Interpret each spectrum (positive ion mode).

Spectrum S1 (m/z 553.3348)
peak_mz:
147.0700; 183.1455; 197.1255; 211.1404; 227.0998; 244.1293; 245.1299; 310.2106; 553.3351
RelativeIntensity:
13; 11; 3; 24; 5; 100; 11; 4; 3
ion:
-; -; -; C6H19N4O4+; C5H15N4O6+; C10H18N3O4+; -; -; C26H45N6O7+ precursor
-> Tentatively CC(C)CC(N)C(=O)N1CCCC1C(=O)NC(C(=O)N1CCCC1C(=O)NC(CCC(N)=O)C(=O)O)C(C)C or a related isomer (C26H44N6O7, [M+H]+). RT 2.2 min.
Chance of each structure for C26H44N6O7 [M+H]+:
- CC(C)CC(N)C(=O)N1CCCC1C(=O)NC(C(=O)N1CCCC1C(=O)NC(CCC(N)=O)C(=O)O)C(C)C (0.53)
- CCC(C)C(N)C(=O)N1CCCC1C(=O)NC(C(=O)N1CCCC1C(=O)NC(CCC(N)=O)C(=O)O)C(C)C (in silico) (0.07)
- not listed (0.40)

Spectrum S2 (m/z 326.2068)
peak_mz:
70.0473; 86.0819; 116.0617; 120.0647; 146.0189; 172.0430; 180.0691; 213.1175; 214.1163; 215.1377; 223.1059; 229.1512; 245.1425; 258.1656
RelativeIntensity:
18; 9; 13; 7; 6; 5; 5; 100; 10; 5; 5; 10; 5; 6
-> Ion formula probably C16H28N3O4+. A better scan would help confirm this. Some main peaks are unassigned, so the spectrum may be mixed. RT 2.0 min.

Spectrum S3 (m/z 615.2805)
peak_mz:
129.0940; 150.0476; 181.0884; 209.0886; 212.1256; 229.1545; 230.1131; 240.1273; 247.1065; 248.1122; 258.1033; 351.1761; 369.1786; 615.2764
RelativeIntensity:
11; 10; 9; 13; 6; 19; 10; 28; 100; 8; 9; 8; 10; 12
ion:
-; -; -; C5H13N4O5+; -; C11H21N2O3+; C9H16N3O4+; -; -; -; -; -; -; C26H43N6O9S+ precursor
-> C26H43N6O9S+; most likely C26H42N6O9S as [M+H]+. No structure assigned. Likely class: Polypeptides. A better scan would help confirm this. RT 2.0 min.
Chance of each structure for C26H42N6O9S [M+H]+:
- CSCCC(NC(=O)C1CCCN1C(=O)C(CCC(=O)O)NC(=O)C(CCCCN)NC(=O)C1CCC(=O)N1)C(=O)O (in silico) (0.19)
- not listed (0.81)

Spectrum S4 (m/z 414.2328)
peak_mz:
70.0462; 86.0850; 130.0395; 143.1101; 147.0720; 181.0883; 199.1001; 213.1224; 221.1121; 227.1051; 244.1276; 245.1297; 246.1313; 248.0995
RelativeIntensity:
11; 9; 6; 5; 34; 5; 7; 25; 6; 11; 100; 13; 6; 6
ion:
-; -; C7H4N3+; -; -; -; -; C10H17N2O3+; C8H17N2O5+; -; -; -; -; C7H14N5O5+
-> C18H32N5O6+; most likely C18H31N5O6 as [M+H]+. No structure assigned. A better scan would help confirm this. RT 1.9 min.

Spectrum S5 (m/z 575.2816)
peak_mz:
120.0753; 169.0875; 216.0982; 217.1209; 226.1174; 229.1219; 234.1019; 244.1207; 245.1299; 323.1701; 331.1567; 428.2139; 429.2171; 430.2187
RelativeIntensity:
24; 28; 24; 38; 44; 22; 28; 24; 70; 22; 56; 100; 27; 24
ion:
-; C9H13O3+; C8H14N3O4+; -; C10H16N3O3+; -; C15H12N3+; -; -; -; -; -; -; -
-> Likely NC(=O)CCC(NC(=O)C1CCCN1C(=O)C1CCCN1C(=O)C(N)Cc1ccccc1)C(=O)NC(CO)C(=O)O or a close isomer (C27H38N6O8, [M+H]+). Likely class: Polypeptides. A better scan would help confirm this. RT 2.2 min.
Chance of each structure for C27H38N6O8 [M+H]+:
- NC(=O)CCC(NC(=O)C1CCCN1C(=O)C1CCCN1C(=O)C(N)Cc1ccccc1)C(=O)NC(CO)C(=O)O (0.71)
- not listed (0.29)

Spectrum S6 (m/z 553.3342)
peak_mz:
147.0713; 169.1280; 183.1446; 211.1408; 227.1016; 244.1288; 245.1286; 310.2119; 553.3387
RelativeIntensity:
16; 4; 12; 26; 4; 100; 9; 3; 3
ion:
-; -; -; C6H19N4O4+; -; C10H18N3O4+; C14H17N2O2+; -; C26H45N6O7+ precursor
-> Tentatively CC(C)CC(N)C(=O)N1CCCC1C(=O)NC(C(=O)N1CCCC1C(=O)NC(CCC(N)=O)C(=O)O)C(C)C or a related isomer (C26H44N6O7, [M+H]+). RT 2.3 min.
Chance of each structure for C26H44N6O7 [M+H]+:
- CC(C)CC(N)C(=O)N1CCCC1C(=O)NC(C(=O)N1CCCC1C(=O)NC(CCC(N)=O)C(=O)O)C(C)C (0.53)
- CCC(C)C(N)C(=O)N1CCCC1C(=O)NC(C(=O)N1CCCC1C(=O)NC(CCC(N)=O)C(=O)O)C(C)C (in silico) (0.07)
- not listed (0.40)

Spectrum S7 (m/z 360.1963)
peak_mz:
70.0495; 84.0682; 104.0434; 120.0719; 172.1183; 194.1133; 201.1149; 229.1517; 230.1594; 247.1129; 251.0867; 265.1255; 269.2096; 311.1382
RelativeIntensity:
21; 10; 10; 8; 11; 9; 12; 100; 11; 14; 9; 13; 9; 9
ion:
-; -; -; -; -; C6H16N3O4+; -; -; C12H24NOS+; -; -; C15H21O2S+ loss of CH9N3O2; -; -
-> Ion formula probably C16H30N3O4S+. A better scan would help confirm this. RT 2.3 min.
Chance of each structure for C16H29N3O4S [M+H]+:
- Met-Pro-Ile, CCC(C)C(NC(=O)C1CCCN1C(=O)C(N)CCSC)C(=O)O (0.25)
- Met-Pro-Leu, CSCCC(N)C(=O)N1CCCC1C(=O)NC(CC(C)C)C(=O)O (0.06)
- not listed (0.69)

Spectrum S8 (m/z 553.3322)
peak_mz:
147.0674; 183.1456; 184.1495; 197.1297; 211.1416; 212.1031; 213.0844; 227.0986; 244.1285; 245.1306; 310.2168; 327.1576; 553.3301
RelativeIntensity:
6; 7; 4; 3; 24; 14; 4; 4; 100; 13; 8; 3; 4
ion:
C7H7N4+; -; -; -; -; C9H14N3O3+; -; C5H15N4O6+; C10H18N3O4+; -; C21H28NO+; -; C26H45N6O7+ precursor
-> Tentatively CC(C)CC(N)C(=O)N1CCCC1C(=O)NC(C(=O)N1CCCC1C(=O)NC(CCC(N)=O)C(=O)O)C(C)C or a related isomer (C26H44N6O7, [M+H]+). RT 2.2 min.
Chance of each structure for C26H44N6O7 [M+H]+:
- CC(C)CC(N)C(=O)N1CCCC1C(=O)NC(C(=O)N1CCCC1C(=O)NC(CCC(N)=O)C(=O)O)C(C)C (0.43)
- CCC(C)C(N)C(=O)N1CCCC1C(=O)NC(C(=O)N1CCCC1C(=O)NC(CCC(N)=O)C(=O)O)C(C)C (in silico) (0.07)
- not listed (0.50)

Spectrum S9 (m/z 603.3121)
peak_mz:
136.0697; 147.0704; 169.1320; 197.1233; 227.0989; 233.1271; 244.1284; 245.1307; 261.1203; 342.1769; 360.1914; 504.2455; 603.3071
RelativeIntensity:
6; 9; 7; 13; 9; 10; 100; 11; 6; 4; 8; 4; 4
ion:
-; -; -; C5H17N4O4+; C5H15N4O6+; -; C10H18N3O4+; -; -; -; -; C24H34N5O7+ loss of C5H9NO; C29H43N6O8+ precursor
-> Tentatively CC(C)C(N)C(=O)N1CCCC1C(=O)NC(Cc1ccc(O)cc1)C(=O)N1CCCC1C(=O)NC(CCC(N)=O)C(=O)O or a related isomer (C29H42N6O8, [M+H]+). A better scan would help confirm this. RT 2.1 min.
Chance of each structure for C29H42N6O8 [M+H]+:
- CC(C)C(N)C(=O)N1CCCC1C(=O)NC(Cc1ccc(O)cc1)C(=O)N1CCCC1C(=O)NC(CCC(N)=O)C(=O)O (0.51)
- not listed (0.49)

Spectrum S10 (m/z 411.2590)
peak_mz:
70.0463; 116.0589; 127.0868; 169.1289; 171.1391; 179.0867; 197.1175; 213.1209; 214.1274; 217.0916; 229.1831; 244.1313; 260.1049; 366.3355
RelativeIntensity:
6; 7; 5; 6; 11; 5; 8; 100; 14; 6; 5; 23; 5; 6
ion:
-; -; C6H11N2O+; -; C10H19O2+; C14H11+; C11H17O3+; -; -; C7H13N4O4+; -; C10H18N3O4+; -; -
-> Tentatively CC(C)C(N)C(=O)NC(C(=O)N1CCCC1C(=O)N1CCCC1C(=O)O)C(C)C or a related isomer (C20H34N4O5, [M+H]+). Likely class: Polypeptides. A better scan would help confirm this. RT 2.0 min.
Chance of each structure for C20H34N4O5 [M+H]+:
- CC(C)C(N)C(=O)NC(C(=O)N1CCCC1C(=O)N1CCCC1C(=O)O)C(C)C (0.63)
- not listed (0.37)

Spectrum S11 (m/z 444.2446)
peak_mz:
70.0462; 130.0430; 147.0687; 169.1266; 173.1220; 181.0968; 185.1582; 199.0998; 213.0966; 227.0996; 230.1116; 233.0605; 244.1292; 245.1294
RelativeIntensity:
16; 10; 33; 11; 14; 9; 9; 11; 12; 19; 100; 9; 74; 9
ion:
-; -; -; -; -; C9H13N2O2+; -; -; -; C5H15N4O6+; -; C16H9O2+; C10H18N3O4+; -
-> C19H34N5O7+; most likely C19H33N5O7 as [M+H]+. No structure assigned. A better scan would help confirm this. RT 1.9 min.
Chance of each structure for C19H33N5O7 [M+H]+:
- CC(C)C(NC(=O)C(N)C(C)O)C(=O)N1CCCC1C(=O)NC(CCC(N)=O)C(=O)O (in silico) (0.06)
- CCC(C)C(NC(=O)C(N)CO)C(=O)N1CCCC1C(=O)NC(CCC(N)=O)C(=O)O (in silico) (0.04)
- not listed (0.90)

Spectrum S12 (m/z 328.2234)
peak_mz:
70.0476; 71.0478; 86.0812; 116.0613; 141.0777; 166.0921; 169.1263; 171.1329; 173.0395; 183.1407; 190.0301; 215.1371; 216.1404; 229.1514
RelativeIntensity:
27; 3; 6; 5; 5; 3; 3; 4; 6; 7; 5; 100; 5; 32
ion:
-; -; -; -; -; -; -; -; -; -; -; C10H19N2O3+; -; -
-> Ion formula probably C16H30N3O4+. A better scan would help confirm this. RT 2.3 min.
Chance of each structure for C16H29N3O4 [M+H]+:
- Ile-Pro-Val, CCC(C)C(N)C(=O)N1CCCC1C(=O)NC(C(=O)O)C(C)C (0.15)
- Leu-Pro-Val, CC(C)CC(N)C(=O)N1CCCC1C(=O)NC(C(=O)O)C(C)C (0.05)
- CCC(C)C(NC(=O)C1CCCN1C(=O)C(N)C(C)C)C(=O)O (0.04)
- not listed (0.76)

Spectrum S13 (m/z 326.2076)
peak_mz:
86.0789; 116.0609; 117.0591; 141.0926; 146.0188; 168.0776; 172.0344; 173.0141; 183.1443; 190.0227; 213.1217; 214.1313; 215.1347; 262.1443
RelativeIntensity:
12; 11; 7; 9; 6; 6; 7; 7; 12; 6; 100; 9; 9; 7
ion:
-; -; -; C8H13O2+; C3H4N3O4+; C7H10N3O2+; C5H6N3O4+; -; -; -; C10H17N2O3+; -; -; C15H20NO3+ loss of CH8N2O
-> C16H28N3O4+; most likely C16H27N3O4 as [M+H]+. No structure assigned. RT 1.8 min.
Chance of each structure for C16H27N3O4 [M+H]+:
- Ile-Pro-Pro, CCC(C)C(N)C(=O)N1CCCC1C(=O)N1CCCC1C(=O)O (0.38)
- Leu-Pro-Pro, CC(C)CC(N)C(=O)N1CCCC1C(=O)N1CCCC1C(=O)O (0.20)
- not listed (0.42)

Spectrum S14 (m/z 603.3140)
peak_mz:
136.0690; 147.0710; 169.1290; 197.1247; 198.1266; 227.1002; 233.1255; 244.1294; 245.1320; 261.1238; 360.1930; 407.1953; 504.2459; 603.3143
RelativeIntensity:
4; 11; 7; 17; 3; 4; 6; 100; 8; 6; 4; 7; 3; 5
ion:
-; -; -; C5H17N4O4+; -; -; C8H17N4O4+; C10H18N3O4+; -; C14H17N2O3+; -; -; -; C29H43N6O8+ precursor
-> Likely CC(C)C(N)C(=O)N1CCCC1C(=O)NC(Cc1ccc(O)cc1)C(=O)N1CCCC1C(=O)NC(CCC(N)=O)C(=O)O or a close isomer (C29H42N6O8, [M+H]+). Likely class: Polypeptides. RT 2.1 min.
Chance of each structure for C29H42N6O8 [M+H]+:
- CC(C)C(N)C(=O)N1CCCC1C(=O)NC(Cc1ccc(O)cc1)C(=O)N1CCCC1C(=O)NC(CCC(N)=O)C(=O)O (0.79)
- not listed (0.21)

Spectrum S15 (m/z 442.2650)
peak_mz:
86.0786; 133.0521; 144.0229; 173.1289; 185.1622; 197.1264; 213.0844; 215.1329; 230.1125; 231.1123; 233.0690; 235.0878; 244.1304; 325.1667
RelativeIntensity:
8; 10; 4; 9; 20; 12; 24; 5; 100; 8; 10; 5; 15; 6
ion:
-; -; -; C8H17N2O2+; -; -; -; -; C9H16N3O4+; C13H15N2O2+; -; C15H11N2O+; C10H18N3O4+; -
-> C20H36N5O6+; most likely C20H35N5O6 as [M+H]+. No structure assigned. A better scan would help confirm this. RT 1.8 min.
Chance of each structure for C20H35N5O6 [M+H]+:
- CCC(C)C(N)C(=O)NC(C(=O)N1CCCC1C(=O)NC(CC(N)=O)C(=O)O)C(C)C (in silico) (0.08)
- CC(C)CC(N)C(=O)NC(C(=O)N1CCCC1C(=O)NC(CC(N)=O)C(=O)O)C(C)C (in silico) (0.04)
- not listed (0.88)

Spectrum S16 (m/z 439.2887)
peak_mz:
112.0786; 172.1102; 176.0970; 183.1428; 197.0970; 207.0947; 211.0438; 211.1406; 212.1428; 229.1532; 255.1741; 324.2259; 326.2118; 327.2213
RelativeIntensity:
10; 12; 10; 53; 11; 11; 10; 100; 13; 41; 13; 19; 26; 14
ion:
-; C12H14N+; -; -; C14H13O+; -; C7H7N4O4+; C6H19N4O4+; -; C11H21N2O3+; -; C17H30N3O3+; C21H28NO2+; C19H27N4O+
-> Ion formula probably C22H39N4O5+. A better scan would help confirm this. RT 2.4 min.
Chance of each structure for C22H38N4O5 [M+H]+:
- CCC(C)C(N)C(=O)N1CCCC1C(=O)NC(CC(C)C)C(=O)N1CCCC1C(=O)O (in silico) (0.05)
- CC(C)CC(N)C(=O)N1CCCC1C(=O)NC(CC(C)C)C(=O)N1CCCC1C(=O)O (in silico) (0.04)
- CCC(C)C(NC(=O)C1CCCN1C(=O)C(N)CC(C)C)C(=O)N1CCCC1C(=O)O (in silico) (0.03)
- not listed (0.88)

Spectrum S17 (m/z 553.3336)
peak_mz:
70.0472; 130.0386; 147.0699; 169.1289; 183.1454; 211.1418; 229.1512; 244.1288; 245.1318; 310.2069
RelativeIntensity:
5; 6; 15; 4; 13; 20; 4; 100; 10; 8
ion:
-; C7H4N3+; -; -; -; -; -; C10H18N3O4+; -; C11H28N5O5+
-> Tentatively CC(C)CC(N)C(=O)N1CCCC1C(=O)NC(C(=O)N1CCCC1C(=O)NC(CCC(N)=O)C(=O)O)C(C)C or a related isomer (C26H44N6O7, [M+H]+). RT 2.2 min.
Chance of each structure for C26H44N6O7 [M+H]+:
- CC(C)CC(N)C(=O)N1CCCC1C(=O)NC(C(=O)N1CCCC1C(=O)NC(CCC(N)=O)C(=O)O)C(C)C (0.50)
- CCC(C)C(N)C(=O)N1CCCC1C(=O)NC(C(=O)N1CCCC1C(=O)NC(CCC(N)=O)C(=O)O)C(C)C (in silico) (0.07)
- not listed (0.43)

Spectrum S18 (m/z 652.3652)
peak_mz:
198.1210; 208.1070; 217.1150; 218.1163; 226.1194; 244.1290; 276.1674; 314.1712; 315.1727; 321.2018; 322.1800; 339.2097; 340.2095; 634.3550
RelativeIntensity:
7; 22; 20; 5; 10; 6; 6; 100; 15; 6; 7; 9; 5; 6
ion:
-; C10H14N3O2+; -; -; C10H16N3O3+; -; -; -; -; -; -; -; -; C30H48N7O8+ loss of H2O
-> C30H50N7O9+; most likely C30H49N7O9 as [M+H]+. No structure assigned. A better scan would help confirm this. RT 2.2 min.
Chance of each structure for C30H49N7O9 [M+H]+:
- CC(C)CC(NC(=O)C1CCCN1C(=O)C(N)CCC(N)=O)C(=O)N1CCCC1C(=O)N1CCCC1C(=O)NC(C(=O)O)C(C)O (in silico) (0.11)
- not listed (0.89)

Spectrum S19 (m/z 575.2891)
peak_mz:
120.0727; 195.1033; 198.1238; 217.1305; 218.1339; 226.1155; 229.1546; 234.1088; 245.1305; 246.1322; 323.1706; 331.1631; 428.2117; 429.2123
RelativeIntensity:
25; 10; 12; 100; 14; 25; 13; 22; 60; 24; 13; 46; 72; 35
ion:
-; C11H15O3+; C9H16N3O2+; C8H17N4O3+; -; C5H16N5O5+; C11H21N2O3+; C8H16N3O5+; -; -; -; -; -; -
-> Tentatively NC(=O)CCC(NC(=O)C1CCCN1C(=O)C1CCCN1C(=O)C(N)Cc1ccccc1)C(=O)NC(CO)C(=O)O or a related isomer (C27H38N6O8, [M+H]+). Likely class: Polypeptides. A better scan would help confirm this. RT 2.3 min.
Chance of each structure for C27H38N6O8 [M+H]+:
- NC(=O)CCC(NC(=O)C1CCCN1C(=O)C1CCCN1C(=O)C(N)Cc1ccccc1)C(=O)NC(CO)C(=O)O (0.65)
- not listed (0.35)

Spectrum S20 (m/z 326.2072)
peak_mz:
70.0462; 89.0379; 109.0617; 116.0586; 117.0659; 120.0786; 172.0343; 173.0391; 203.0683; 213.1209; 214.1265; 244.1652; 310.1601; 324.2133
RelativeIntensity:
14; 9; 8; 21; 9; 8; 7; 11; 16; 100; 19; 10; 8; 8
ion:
-; C7H5+; C2H9N2O3+; -; C4H9N2O2+; -; C5H6N3O4+; -; -; C10H17N2O3+; -; C11H22N3O3+ loss of C5H6O; -; -
-> C16H28N3O4+; most likely C16H27N3O4 as [M+H]+. No structure assigned. A better scan would help confirm this. RT 1.9 min.
Chance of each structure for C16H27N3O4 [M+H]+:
- Ile-Pro-Pro, CCC(C)C(N)C(=O)N1CCCC1C(=O)N1CCCC1C(=O)O (0.26)
- Leu-Pro-Pro, CC(C)CC(N)C(=O)N1CCCC1C(=O)N1CCCC1C(=O)O (0.26)
- not listed (0.48)

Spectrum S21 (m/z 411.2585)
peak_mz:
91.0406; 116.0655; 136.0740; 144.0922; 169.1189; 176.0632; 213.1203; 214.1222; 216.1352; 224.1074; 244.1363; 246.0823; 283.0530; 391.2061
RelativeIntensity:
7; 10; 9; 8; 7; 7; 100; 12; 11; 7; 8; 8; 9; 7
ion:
C3H7O3+; -; -; -; -; -; C5H17N4O5+; -; C9H18N3O3+; C15H14NO+; -; -; -; -
-> Ion formula probably C20H35N4O5+. A better scan would help confirm this. RT 2.2 min.
Chance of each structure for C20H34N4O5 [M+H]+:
- CC(C)C(N)C(=O)NC(C(=O)N1CCCC1C(=O)N1CCCC1C(=O)O)C(C)C (0.31)
- not listed (0.69)

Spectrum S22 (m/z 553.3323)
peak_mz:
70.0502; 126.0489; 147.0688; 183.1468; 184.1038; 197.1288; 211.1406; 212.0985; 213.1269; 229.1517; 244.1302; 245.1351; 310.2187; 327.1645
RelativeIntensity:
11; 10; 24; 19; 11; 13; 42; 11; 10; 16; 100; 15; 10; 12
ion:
-; -; -; -; -; C10H17N2O2+; C6H19N4O4+; -; C15H17O+; -; C10H18N3O4+; -; -; -
-> C26H45N6O7+; most likely C26H44N6O7 as [M+H]+. No structure assigned. A better scan would help confirm this. RT 2.2 min.
Chance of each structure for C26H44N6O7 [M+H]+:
- CC(C)CC(N)C(=O)N1CCCC1C(=O)NC(C(=O)N1CCCC1C(=O)NC(CCC(N)=O)C(=O)O)C(C)C (0.30)
- CCC(C)C(N)C(=O)N1CCCC1C(=O)NC(C(=O)N1CCCC1C(=O)NC(CCC(N)=O)C(=O)O)C(C)C (in silico) (0.07)
- not listed (0.63)

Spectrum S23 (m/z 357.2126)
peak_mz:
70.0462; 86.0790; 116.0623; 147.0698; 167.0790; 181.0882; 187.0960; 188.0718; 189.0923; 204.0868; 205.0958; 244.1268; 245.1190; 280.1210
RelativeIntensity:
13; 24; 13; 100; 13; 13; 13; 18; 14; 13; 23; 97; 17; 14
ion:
-; -; -; -; -; -; -; C11H10NO2+; C12H13O2+; C8H14NO5+; -; C10H18N3O4+; -; -
-> Ion formula probably C16H29N4O5+. A better scan would help confirm this. RT 1.8 min.
Chance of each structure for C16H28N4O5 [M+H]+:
- Ile-Pro-Gln, CCC(C)C(N)C(=O)N1CCCC1C(=O)NC(CCC(N)=O)C(=O)O (0.13)
- Leu-Pro-Gln, CC(C)CC(N)C(=O)N1CCCC1C(=O)NC(CCC(N)=O)C(=O)O (0.05)
- not listed (0.82)

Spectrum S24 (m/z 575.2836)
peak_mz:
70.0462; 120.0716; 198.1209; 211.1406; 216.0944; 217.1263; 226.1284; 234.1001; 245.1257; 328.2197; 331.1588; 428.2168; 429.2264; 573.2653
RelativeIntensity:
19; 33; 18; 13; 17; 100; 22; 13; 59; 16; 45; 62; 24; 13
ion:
-; -; -; C6H19N4O4+; -; -; -; -; -; -; -; -; -; -
-> Ion formula C27H39N6O8+; adduct and structure open. Likely class: Polypeptides. A better scan would help confirm this. RT 2.2 min.

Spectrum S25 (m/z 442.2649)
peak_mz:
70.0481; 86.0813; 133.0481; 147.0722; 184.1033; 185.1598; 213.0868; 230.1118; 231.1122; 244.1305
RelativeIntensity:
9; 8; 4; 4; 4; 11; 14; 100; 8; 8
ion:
-; -; -; -; -; -; C9H13N2O4+; -; -; C10H18N3O4+
-> C20H36N5O6+; most likely C20H35N5O6 as [M+H]+. No structure assigned. RT 1.8 min.
Chance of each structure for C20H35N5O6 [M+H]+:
- CCC(C)C(N)C(=O)NC(C(=O)N1CCCC1C(=O)NC(CC(N)=O)C(=O)O)C(C)C (in silico) (0.10)
- CC(C)CC(N)C(=O)NC(C(=O)N1CCCC1C(=O)NC(CC(N)=O)C(=O)O)C(C)C (in silico) (0.05)
- not listed (0.85)

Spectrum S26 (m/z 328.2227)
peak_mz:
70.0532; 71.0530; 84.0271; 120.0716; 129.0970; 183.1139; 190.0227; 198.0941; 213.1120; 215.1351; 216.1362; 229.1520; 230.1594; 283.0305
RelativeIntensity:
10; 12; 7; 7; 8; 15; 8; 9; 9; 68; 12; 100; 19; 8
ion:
-; -; -; -; -; C9H15N2O2+; -; -; C11H17O4+; -; -; C11H21N2O3+ loss of C5H9NO; -; -
-> C16H30N3O4+; most likely C16H29N3O4 as [M+H]+. No structure assigned. A better scan would help confirm this. RT 2.2 min.
Chance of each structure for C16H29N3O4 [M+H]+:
- Diprotin B, CC(C)CC(NC(=O)C1CCCN1C(=O)C(N)C(C)C)C(=O)O (0.17)
- CCC(C)C(NC(=O)C1CCCN1C(=O)C(N)C(C)C)C(=O)O (0.11)
- Ile-Pro-Val, CCC(C)C(N)C(=O)N1CCCC1C(=O)NC(C(=O)O)C(C)C (0.09)
- not listed (0.63)

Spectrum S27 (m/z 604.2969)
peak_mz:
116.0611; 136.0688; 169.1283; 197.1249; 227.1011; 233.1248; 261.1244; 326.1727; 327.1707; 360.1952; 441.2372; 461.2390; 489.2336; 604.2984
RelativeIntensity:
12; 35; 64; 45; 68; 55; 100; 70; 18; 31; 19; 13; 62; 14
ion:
-; -; -; C5H17N4O4+; -; C8H17N4O4+; -; -; -; -; -; -; C24H33N4O7+; C29H42N5O9+ precursor
-> Likely beta-casochemotide-1, CC(C)C(NC(=O)C1CCCN1C(=O)C(N)Cc1ccc(O)cc1)C(=O)NC(CCC(=O)O)C(=O)N1CCCC1C(=O)O or a close isomer (C29H41N5O9, [M+H]+). Likely class: Polypeptides. RT 2.3 min.
Chance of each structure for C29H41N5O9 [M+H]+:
- beta-casochemotide-1, CC(C)C(NC(=O)C1CCCN1C(=O)C(N)Cc1ccc(O)cc1)C(=O)NC(CCC(=O)O)C(=O)N1CCCC1C(=O)O (0.72)
- not listed (0.28)

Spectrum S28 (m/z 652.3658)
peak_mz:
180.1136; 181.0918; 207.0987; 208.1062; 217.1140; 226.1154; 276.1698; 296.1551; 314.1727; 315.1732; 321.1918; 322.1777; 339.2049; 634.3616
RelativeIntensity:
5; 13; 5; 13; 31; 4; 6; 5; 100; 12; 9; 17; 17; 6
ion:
C9H14N3O+; -; -; -; -; C5H16N5O5+; -; C9H22N5O6+; -; -; -; -; -; C30H48N7O8+ loss of H2O
-> C30H50N7O9+; most likely C30H49N7O9 as [M+H]+. No structure assigned. Likely class: Polypeptides. RT 2.2 min.
Chance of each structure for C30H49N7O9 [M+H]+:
- CC(C)CC(NC(=O)C1CCCN1C(=O)C(N)CCC(N)=O)C(=O)N1CCCC1C(=O)N1CCCC1C(=O)NC(C(=O)O)C(C)O (in silico) (0.13)
- not listed (0.87)

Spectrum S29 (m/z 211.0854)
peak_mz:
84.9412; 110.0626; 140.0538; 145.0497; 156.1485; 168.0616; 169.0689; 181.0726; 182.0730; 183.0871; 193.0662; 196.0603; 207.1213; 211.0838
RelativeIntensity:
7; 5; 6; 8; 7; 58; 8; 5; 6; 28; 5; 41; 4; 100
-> Ion formula probably C13H11N2O+. A better scan would help confirm this. RT 1.8 min.

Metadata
Source: Pseudomonas aeruginosa
MS platform: microTOF LC
This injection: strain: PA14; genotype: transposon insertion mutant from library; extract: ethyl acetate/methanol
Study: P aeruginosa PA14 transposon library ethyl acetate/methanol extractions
Keywords: proteomics
MassIVE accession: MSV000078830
